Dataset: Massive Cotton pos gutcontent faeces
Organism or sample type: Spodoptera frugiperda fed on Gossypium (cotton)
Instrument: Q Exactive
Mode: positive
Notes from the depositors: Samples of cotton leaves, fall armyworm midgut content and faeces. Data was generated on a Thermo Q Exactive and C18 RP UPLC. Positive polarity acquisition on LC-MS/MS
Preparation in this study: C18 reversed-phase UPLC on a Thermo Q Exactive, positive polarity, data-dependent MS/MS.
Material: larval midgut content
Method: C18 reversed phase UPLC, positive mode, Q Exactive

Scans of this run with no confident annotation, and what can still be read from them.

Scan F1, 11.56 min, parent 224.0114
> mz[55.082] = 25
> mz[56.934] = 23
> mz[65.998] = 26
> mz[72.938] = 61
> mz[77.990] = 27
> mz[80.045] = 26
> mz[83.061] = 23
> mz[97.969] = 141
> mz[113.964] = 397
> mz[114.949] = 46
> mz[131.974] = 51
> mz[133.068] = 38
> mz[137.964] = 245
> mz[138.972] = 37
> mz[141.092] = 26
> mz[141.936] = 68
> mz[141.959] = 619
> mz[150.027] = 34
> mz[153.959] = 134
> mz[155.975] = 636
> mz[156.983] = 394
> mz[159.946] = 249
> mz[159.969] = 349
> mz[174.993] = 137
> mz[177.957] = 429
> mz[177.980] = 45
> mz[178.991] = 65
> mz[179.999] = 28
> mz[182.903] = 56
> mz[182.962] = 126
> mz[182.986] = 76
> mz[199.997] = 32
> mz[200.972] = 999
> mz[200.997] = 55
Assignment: Likely inorganic or metal-containing ion.

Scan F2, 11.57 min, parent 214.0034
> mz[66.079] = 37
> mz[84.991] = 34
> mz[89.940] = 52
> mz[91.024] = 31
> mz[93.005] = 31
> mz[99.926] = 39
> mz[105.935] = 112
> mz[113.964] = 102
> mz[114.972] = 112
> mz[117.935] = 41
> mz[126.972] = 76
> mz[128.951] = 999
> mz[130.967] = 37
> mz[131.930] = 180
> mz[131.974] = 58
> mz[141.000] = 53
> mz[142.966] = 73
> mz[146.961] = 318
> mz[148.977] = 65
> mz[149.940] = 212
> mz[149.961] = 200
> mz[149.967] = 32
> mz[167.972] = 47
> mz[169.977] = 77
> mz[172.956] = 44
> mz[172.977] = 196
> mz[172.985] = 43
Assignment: Likely inorganic or metal-containing ion.

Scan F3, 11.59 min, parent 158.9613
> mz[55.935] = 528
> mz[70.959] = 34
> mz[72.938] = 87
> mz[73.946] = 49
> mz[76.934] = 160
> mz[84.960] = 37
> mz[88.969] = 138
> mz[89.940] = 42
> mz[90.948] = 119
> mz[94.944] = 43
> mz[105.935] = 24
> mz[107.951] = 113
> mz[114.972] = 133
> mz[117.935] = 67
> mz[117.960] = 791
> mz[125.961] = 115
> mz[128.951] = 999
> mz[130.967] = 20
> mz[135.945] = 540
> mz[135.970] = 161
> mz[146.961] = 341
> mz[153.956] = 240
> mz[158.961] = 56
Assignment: Likely inorganic or metal-containing ion.

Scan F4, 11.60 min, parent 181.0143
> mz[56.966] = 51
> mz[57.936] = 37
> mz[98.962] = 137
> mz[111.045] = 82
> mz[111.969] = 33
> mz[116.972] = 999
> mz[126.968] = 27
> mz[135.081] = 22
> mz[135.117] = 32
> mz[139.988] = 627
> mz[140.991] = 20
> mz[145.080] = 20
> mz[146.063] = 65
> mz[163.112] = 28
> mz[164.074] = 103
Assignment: Likely inorganic or metal-containing ion.

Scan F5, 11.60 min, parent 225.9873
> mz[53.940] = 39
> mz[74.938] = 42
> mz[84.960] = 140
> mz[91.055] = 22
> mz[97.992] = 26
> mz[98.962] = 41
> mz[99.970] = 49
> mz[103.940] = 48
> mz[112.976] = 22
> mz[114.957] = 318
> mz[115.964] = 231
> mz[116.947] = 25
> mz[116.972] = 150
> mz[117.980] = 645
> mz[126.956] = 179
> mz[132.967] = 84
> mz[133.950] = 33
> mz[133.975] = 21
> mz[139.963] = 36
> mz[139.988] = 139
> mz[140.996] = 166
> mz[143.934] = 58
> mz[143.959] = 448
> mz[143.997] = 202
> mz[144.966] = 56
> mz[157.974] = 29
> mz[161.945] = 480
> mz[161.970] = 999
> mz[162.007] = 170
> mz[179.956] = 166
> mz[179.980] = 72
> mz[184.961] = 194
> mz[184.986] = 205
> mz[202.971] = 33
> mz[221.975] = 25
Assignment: Likely inorganic or metal-containing ion.

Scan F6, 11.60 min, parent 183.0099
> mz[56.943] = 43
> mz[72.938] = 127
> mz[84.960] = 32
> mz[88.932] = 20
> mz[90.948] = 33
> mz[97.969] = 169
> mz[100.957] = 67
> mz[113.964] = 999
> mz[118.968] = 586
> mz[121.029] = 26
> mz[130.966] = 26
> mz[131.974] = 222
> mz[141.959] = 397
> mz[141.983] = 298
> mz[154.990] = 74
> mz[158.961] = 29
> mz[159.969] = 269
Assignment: Likely inorganic or metal-containing ion.

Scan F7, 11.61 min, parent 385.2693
> mz[65.067] = 21
> mz[67.055] = 33
> mz[74.035] = 21
> mz[81.070] = 45 (C6H9+)
> mz[83.045] = 22
> mz[83.061] = 92 (C4H7N2+)
> mz[83.086] = 31
> mz[83.896] = 22
> mz[84.045] = 324 (C4H6NO+)
> mz[95.086] = 37
> mz[97.065] = 27
> mz[101.071] = 97 (C4H9N2O+)
> mz[102.055] = 187 (C4H8NO2+)
> mz[107.086] = 27
> mz[121.101] = 88 (C9H13+)
> mz[129.066] = 431 (C5H9N2O2+)
> mz[130.050] = 999 (C5H8NO3+)
> mz[133.101] = 24
> mz[135.117] = 35
> mz[137.132] = 36
> mz[147.077] = 562 (C5H11N2O3+)
> mz[147.117] = 30
> mz[148.026] = 23
> mz[203.179] = 55 (C15H23+)
> mz[218.826] = 44
> mz[221.190] = 46 (C15H25O+)
> mz[239.201] = 32
> mz[256.227] = 38
> mz[322.239] = 33
> mz[323.127] = 22
> mz[340.249] = 31
> mz[350.232] = 90 (C20H32NO4+ (H2O + NH3 lost))
> mz[351.984] = 26
> mz[367.258] = 72
> mz[368.243] = 86 (C20H34NO5+ (NH3 lost))
> mz[385.270] = 324 (C20H37N2O5+ (precursor))
Assignment: C20H37N2O5+; most likely C20H36N2O5 as [M+H]+. No structure assigned. Class: Carboxylic acids and derivatives.
Possible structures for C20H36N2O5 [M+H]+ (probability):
CCCCC(=O)CCCCCCCCCC(=O)NC(CCC(N)=O)C(=O)O (in silico), p=0.07
something else, p=0.93

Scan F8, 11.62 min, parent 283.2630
> mz[55.055] = 27 (C4H7+)
> mz[57.071] = 60 (C4H9+)
> mz[67.055] = 66 (C5H7+)
> mz[69.070] = 93 (C5H9+)
> mz[71.050] = 31 (C4H7O+)
> mz[71.086] = 41 (C5H11+)
> mz[74.995] = 26
> mz[81.070] = 118 (C6H9+)
> mz[83.086] = 117 (C6H11+)
> mz[85.102] = 32 (C6H13+)
> mz[93.070] = 34 (C7H9+)
> mz[95.086] = 218 (C7H11+)
> mz[97.102] = 64 (C7H13+)
> mz[101.079] = 23
> mz[109.102] = 194 (C8H13+)
> mz[111.117] = 30 (C8H15+)
> mz[121.101] = 48 (C9H13+)
> mz[121.142] = 32
> mz[123.117] = 45 (C9H15+)
> mz[135.117] = 48 (C10H15+)
> mz[149.133] = 48 (C11H17+)
> mz[151.148] = 26 (C11H19+)
> mz[190.873] = 29
> mz[208.884] = 58
> mz[213.889] = 96
> mz[218.868] = 57
> mz[223.787] = 25
> mz[225.075] = 53
> mz[231.899] = 138
> mz[236.878] = 140
> mz[241.884] = 105
> mz[247.242] = 42 (C18H31+ (2 H2O lost))
> mz[259.895] = 92
> mz[265.251] = 36
> mz[283.263] = 999 (C18H35O2+ (precursor))
Assignment: C18H35O2+; most likely C18H34O2 as [M+H]+. No structure assigned.

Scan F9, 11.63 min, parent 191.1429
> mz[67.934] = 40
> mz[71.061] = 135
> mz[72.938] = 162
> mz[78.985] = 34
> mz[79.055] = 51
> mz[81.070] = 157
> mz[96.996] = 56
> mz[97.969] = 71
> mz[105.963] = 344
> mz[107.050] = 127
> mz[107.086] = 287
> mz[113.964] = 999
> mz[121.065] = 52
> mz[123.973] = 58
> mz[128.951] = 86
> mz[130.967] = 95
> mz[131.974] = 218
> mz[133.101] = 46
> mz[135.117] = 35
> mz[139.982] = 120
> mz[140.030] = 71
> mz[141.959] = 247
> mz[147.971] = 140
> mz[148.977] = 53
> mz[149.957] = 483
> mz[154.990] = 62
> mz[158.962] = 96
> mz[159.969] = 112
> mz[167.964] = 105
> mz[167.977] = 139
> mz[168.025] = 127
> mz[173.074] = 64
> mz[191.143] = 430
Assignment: Ion formula probably C13H19O+. Another ion of the same compound would help confirm this.

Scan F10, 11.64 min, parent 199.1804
> mz[53.940] = 31
> mz[71.050] = 27
> mz[74.097] = 999 (C4H12N+)
> mz[81.071] = 51 (C6H9+)
> mz[83.086] = 44 (C6H11+)
> mz[88.006] = 29
> mz[100.076] = 292 (C5H10NO+ (C6H13N lost))
> mz[104.951] = 28
> mz[106.992] = 255
> mz[115.964] = 149
> mz[116.962] = 62
> mz[116.968] = 53
> mz[125.003] = 228
> mz[126.956] = 79
> mz[127.959] = 36
> mz[128.951] = 83
> mz[132.141] = 28
> mz[133.950] = 60
> mz[145.970] = 34
> mz[156.966] = 46
> mz[158.003] = 342
> mz[158.961] = 34
> mz[176.013] = 156
> mz[199.180] = 673 (C11H23N2O+ (precursor))
Assignment: Ion formula probably C11H23N2O+.
Possible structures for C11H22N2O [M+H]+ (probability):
3-cyclohexyl-1,1-diethylurea, CCN(CC)C(=O)NC1CCCCC1, p=0.38
something else, p=0.62

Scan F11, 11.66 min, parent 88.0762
> mz[60.045] = 999 (C2H6NO+ (C2H4 lost))
> mz[70.066] = 179 (C4H8N+ (H2O lost))
> mz[71.013] = 30
> mz[71.050] = 25
> mz[88.076] = 204 (C4H10NO+ (precursor))
Assignment: C4H10NO+; most likely C4H9NO as [M+H]+. No structure assigned.
Possible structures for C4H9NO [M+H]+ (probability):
N-ethylacetamide, CCNC(C)=O, p=0.32
Butyramide, CCCC(N)=O, p=0.08
something else, p=0.60

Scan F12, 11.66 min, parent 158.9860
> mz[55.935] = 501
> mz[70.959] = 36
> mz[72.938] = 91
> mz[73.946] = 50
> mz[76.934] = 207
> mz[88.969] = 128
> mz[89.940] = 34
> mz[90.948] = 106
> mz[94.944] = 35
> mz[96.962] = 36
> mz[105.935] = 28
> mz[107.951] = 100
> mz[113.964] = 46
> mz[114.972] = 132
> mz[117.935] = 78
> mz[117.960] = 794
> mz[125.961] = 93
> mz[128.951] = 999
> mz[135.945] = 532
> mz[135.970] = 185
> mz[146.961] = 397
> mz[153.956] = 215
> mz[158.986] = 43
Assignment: Likely inorganic or metal-containing ion.

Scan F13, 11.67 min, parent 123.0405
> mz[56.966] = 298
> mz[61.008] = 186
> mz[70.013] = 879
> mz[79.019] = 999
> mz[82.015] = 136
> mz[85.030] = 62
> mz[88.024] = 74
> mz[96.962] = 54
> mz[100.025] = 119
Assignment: Likely magnesium adduct ion: MgC4H7N2O+.

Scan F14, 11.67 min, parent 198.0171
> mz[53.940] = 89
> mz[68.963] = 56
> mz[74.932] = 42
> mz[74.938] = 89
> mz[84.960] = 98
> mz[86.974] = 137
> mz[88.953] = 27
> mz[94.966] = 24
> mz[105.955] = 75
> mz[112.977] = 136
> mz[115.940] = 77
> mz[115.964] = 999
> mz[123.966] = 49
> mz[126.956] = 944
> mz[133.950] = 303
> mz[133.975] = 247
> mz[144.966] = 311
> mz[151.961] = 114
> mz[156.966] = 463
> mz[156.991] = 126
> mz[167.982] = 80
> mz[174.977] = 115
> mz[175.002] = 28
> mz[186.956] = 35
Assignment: Likely inorganic or metal-containing ion.

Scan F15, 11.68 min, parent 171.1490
> mz[55.055] = 17
> mz[68.953] = 37
> mz[72.045] = 269 (C3H6NO+ (C6H13N lost))
> mz[78.998] = 24
> mz[83.086] = 70 (C6H11+ (C3H8N2O lost))
> mz[88.953] = 80
> mz[88.966] = 28
> mz[89.072] = 472 (C3H9N2O+ (C6H10 lost))
> mz[90.124] = 11
> mz[97.008] = 45
> mz[97.971] = 38
> mz[106.977] = 56
> mz[109.979] = 74
> mz[118.984] = 168
> mz[120.024] = 43
> mz[127.989] = 47
> mz[129.979] = 12
> mz[130.008] = 126
> mz[148.018] = 133
> mz[148.028] = 17
> mz[154.907] = 42
> mz[158.048] = 13
> mz[162.008] = 14
> mz[171.149] = 999 (C9H19N2O+ (precursor))
Assignment: Tentatively 3-Cyclohexyl-1,1-dimethylurea, CN(C)C(=O)NC1CCCCC1 (C9H18N2O, [M+H]+).
Possible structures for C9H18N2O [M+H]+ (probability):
3-Cyclohexyl-1,1-dimethylurea, CN(C)C(=O)NC1CCCCC1, p=0.54
something else, p=0.46

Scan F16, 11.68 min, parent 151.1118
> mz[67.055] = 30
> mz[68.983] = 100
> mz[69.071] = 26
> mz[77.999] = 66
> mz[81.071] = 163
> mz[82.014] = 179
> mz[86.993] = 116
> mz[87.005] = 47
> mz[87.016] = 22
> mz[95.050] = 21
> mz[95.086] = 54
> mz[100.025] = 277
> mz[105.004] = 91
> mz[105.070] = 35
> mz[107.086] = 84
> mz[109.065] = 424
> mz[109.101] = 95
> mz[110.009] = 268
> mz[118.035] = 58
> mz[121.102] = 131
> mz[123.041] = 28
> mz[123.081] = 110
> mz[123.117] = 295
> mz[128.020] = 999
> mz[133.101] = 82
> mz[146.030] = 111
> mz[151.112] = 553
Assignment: C10H15O+; most likely C10H14O as [M+H]+. No structure assigned. Much of the strong signal is not assigned to this ion.
